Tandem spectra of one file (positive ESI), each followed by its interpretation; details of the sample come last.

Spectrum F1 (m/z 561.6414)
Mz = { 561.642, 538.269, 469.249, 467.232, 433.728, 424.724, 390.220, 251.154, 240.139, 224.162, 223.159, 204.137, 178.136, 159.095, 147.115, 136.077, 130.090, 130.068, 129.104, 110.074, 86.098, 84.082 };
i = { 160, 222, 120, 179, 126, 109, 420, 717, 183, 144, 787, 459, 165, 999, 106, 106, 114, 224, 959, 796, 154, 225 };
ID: Low-mass fragments fit 136.077 C8H10NO+, 86.098 C5H12N+, 84.082 C5H10N+. Possible markers: 86.098 (leucine or isoleucine immonium), 84.082 (lysine or pipecolate immonium). No formula scored well. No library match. RT = 196 s

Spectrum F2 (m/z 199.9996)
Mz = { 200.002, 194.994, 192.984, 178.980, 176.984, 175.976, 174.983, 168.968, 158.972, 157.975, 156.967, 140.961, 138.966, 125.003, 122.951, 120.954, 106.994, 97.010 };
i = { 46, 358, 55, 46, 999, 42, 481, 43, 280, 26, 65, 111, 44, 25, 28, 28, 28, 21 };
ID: Likely inorganic or metal-containing ion. RT = 196 s

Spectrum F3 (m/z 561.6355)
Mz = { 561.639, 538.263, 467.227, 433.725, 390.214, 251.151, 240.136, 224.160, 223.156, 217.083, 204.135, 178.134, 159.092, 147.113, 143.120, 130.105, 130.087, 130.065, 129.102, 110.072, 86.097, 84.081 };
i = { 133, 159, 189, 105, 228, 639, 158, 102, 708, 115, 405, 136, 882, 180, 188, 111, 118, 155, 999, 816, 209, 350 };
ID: Low-mass fragments fit 159.092 C10H11N2+, 147.113 C6H15N2O2+, 130.087 C6H12NO2+, 130.065 C9H8N+, 110.072 C5H8N3+, 86.097 C5H12N+, 84.081 C5H10N+. Possible markers: 159.092 (tryptophan immonium), 130.065 (indole methylene), 110.072 (histidine immonium). No formula scored well. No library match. RT = 197 s

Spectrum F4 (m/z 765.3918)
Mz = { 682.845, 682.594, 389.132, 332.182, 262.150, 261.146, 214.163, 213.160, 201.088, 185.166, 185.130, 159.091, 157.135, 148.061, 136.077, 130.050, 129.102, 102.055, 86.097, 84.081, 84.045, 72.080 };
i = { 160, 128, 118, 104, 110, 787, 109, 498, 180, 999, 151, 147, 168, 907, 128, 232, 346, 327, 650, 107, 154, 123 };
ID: Low-mass fragments fit 157.135 C8H17N2O+, 136.077 C8H10NO+, 130.050 C5H8NO3+, 102.055 C4H8NO2+, 86.097 C5H12N+, 84.081 C5H10N+, 84.045 C4H6NO+, 72.080 C4H10N+. Possible markers: 86.097 (leucine or isoleucine immonium), 84.045 (glutamate or glutamine fragment). No formula scored well. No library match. RT = 198 s

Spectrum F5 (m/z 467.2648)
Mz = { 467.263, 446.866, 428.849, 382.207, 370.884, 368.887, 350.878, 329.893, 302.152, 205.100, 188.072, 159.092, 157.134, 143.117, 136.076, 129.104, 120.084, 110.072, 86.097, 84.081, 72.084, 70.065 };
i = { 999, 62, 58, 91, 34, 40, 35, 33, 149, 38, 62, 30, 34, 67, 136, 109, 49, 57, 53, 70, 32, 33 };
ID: Likely formula C24H36N4O4 ([M+Na]+, ion C24H36N4NaO4+). A better scan would help confirm this. RT = 200 s.
Fragment ions: 467.263 = C24H36N4NaO4+ precursor; 188.072 = C11H10NO2+; 159.092 = C10H11N2+; 157.134 = C8H17N2O+; 136.076 = C8H10NO+; 129.104 = C6H13N2O+; 110.072 = C5H8N3+; 86.097 = C5H12N+; 84.081 = C5H10N+; 70.065 = C4H8N+
Possible structures for C24H36N4O4 [M+Na]+ (probability): CC(C)NC(=O)N1CCC(CC(=O)O)C(CCN2CC3CC(C2)c2cccc(=O)n2C3)C1, p=0.09; CCCNC(=O)N(C)CC1Oc2ncc(C3=CCCC3)cc2C(=O)N(C(C)CO)CC1C, p=0.04; not listed, p=0.87

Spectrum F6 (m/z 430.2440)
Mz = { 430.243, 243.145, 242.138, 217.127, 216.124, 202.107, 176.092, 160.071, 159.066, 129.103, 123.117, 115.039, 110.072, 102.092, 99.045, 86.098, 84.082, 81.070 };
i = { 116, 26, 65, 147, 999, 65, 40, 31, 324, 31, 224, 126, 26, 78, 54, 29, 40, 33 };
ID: [M+H]+ of C21H35NO8, probably COC(=O)CCC(=O)OCCN1C(C)(C)CC(OC(=O)CCC(=O)OC)CC1(C)C. Class: Carboxylic acids and derivatives. RT = 204 s.
Fragment ions: 430.243 = C21H36NO8+ precursor; 242.138 = C12H20NO4+ loss of C9H16O4; 216.124 = C10H18NO4+; 159.066 = C7H11O4+; 123.117 = C9H15+; 115.039 = C5H7O3+; 102.092 = C5H12NO+; 99.045 = C5H7O2+
Possible structures for C21H35NO8 [M+H]+ (probability): COC(=O)CCC(=O)OCCN1C(C)(C)CC(OC(=O)CCC(=O)OC)CC1(C)C, p=0.78; not listed, p=0.22

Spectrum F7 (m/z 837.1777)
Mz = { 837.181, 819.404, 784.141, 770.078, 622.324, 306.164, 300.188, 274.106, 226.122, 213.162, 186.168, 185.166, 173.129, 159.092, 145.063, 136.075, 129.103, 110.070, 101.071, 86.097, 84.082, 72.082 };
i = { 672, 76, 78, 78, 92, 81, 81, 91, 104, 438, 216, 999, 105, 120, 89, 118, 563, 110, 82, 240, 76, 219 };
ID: Low-mass fragments fit 159.092 C10H11N2+, 101.071 C4H9N2O+, 86.097 C5H12N+, 84.082 C5H10N+. Possible markers: 86.097 (leucine or isoleucine immonium). No formula scored well. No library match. RT = 206 s

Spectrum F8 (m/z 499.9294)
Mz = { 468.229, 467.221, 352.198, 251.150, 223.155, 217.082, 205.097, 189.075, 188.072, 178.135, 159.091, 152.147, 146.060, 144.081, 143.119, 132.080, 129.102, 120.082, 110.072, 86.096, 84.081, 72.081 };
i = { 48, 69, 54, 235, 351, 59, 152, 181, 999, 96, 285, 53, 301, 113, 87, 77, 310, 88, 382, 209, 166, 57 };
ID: Low-mass fragments fit 159.091 C10H11N2+, 144.081 C10H10N+, 143.119 C7H15N2O+, 84.081 C5H10N+, 72.081 C4H10N+. Possible markers: 159.091 (tryptophan immonium), 84.081 (lysine or pipecolate immonium). No formula scored well. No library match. RT = 210 s

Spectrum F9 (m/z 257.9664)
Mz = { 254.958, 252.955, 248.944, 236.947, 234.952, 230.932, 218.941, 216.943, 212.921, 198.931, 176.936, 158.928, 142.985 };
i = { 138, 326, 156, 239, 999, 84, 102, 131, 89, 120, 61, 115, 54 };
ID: Likely inorganic or metal-containing ion. RT = 212 s

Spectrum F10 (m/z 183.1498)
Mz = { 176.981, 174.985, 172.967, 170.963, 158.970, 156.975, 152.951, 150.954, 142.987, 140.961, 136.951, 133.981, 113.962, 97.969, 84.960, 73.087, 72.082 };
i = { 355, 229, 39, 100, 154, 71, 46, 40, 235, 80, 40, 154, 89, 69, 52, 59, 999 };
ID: Tentative composition C10H19N2O+. Some main peaks are unassigned, so the spectrum may be mixed. RT = 217 s

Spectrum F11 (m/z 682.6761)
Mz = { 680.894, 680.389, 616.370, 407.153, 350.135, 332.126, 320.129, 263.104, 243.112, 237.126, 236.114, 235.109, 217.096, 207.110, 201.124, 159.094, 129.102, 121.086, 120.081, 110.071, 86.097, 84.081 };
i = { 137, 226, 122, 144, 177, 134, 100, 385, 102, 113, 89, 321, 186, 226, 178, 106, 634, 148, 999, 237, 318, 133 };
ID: Low-mass fragments fit 120.081 C8H10N+, 86.097 C5H12N+, 84.081 C5H10N+. Possible markers: 120.081 (phenylalanine immonium), 86.097 (leucine or isoleucine immonium). No formula scored well. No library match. RT = 220 s

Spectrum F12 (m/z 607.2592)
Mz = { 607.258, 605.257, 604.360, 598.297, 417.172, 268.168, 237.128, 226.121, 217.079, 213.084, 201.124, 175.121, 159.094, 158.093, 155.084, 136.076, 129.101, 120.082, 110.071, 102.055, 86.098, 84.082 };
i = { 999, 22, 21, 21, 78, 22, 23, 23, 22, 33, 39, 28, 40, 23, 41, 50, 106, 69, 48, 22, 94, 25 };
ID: Tentative composition C30H38F3N4O4S+. A better scan would help confirm this. RT = 221 s.
Fragment ions: 607.258 = C30H38F3N4O4S+ precursor; 201.124 = C9H17N2O3+; 159.094 = C7H12FN2O+; 158.093 = C6H12N3O2+; 155.084 = C4H12FN2O3+; 102.055 = C4H8NO2+; 84.082 = C5H10N+
Possible structures for C30H37F3N4O4S [M+H]+ (probability): C=CS(=O)(=O)NCC1CCN(C(=O)c2ccc(C(CC3CCCNC3)C(=O)NCc3ccc(C(F)(F)F)cc3)cc2)C1, p=0.14; not listed, p=0.86

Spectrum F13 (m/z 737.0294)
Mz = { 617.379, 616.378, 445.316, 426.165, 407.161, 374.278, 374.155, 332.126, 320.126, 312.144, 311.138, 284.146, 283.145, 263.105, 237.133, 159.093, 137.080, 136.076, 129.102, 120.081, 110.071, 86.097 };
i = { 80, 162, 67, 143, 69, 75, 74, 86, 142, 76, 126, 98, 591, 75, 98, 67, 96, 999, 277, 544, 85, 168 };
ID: Low-mass fragments fit 159.093 C10H11N2+, 120.081 C8H10N+, 110.071 C5H8N3+, 86.097 C5H12N+. Possible markers: 120.081 (phenylalanine immonium), 86.097 (leucine or isoleucine immonium). No formula scored well. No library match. RT = 226 s

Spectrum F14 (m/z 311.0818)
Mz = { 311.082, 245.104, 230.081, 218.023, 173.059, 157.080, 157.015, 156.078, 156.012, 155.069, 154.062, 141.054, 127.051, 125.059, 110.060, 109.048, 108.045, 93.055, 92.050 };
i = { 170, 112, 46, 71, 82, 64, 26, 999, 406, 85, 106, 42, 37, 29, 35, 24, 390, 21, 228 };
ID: [M+H]+ of C12H14N4O4S, probably Sulfadimethoxine, COc1cc(NS(=O)(=O)c2ccc(N)cc2)nc(OC)n1. Class: Benzene and substituted derivatives. RT = 230 s.
Fragment ions: 311.082 = C12H15N4O4S+ precursor; 245.104 = C12H13N4O2+ loss of H2O2S; 218.023 = C6H8N3O4S+ loss of C6H7N; 156.078 = C6H10N3O2+ loss of C6H5NO2S; 156.012 = C6H6NO2S+ loss of C6H9N3O2; 154.062 = C6H8N3O2+ loss of C6H7NO2S; 108.045 = C6H6NO+; 92.050 = C6H6N+
Possible structures for C12H14N4O4S [M+H]+ (probability): Sulfadimethoxine, COc1cc(NS(=O)(=O)c2ccc(N)cc2)nc(OC)n1, p=0.79; sulphamoprine, COc1cc(OC)nc(NS(=O)(=O)c2ccc(N)cc2)n1, p=0.09; Sulfadoxine, COc1ncnc(NS(=O)(=O)c2ccc(N)cc2)c1OC, p=0.05; not listed, p=0.07

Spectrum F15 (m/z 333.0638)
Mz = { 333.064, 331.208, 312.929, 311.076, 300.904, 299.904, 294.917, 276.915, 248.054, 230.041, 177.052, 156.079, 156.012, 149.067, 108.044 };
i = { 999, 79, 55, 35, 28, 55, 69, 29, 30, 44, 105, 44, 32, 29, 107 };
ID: Tentatively Sulfadoxine, COc1ncnc(NS(=O)(=O)c2ccc(N)cc2)c1OC or a related isomer (C12H14N4O4S, [M+Na]+). RT = 230 s.
Fragment ions: 333.064 = C12H14N4NaO4S+ precursor; 230.041 = C8H7N4NaO3+•; 177.052 = C8H10NaO3+ loss of C4H4N4OS; 156.079 = C9H11NNa+ loss of C3H3N3O4S; 156.012 = C6H6NO2S+ loss of C6H8N3NaO2; 108.044 = C6H6NO+
Possible structures for C12H14N4O4S [M+Na]+ (probability): Sulfadoxine, COc1ncnc(NS(=O)(=O)c2ccc(N)cc2)c1OC, p=0.34; Sulfadimethoxine, COc1cc(NS(=O)(=O)c2ccc(N)cc2)nc(OC)n1, p=0.11; not listed, p=0.55

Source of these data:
Organism or sample type: Mus musculus
Acquired on: impact
Preparation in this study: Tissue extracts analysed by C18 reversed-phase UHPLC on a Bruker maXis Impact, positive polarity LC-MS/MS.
Sample metadata: method: C18 RP-UHPLC positive maXis Impact; treatment: GBS colonization; material: vagina
Keywords: SEED Grants, Mouse, Metabolomics, Vaginal Microbiome
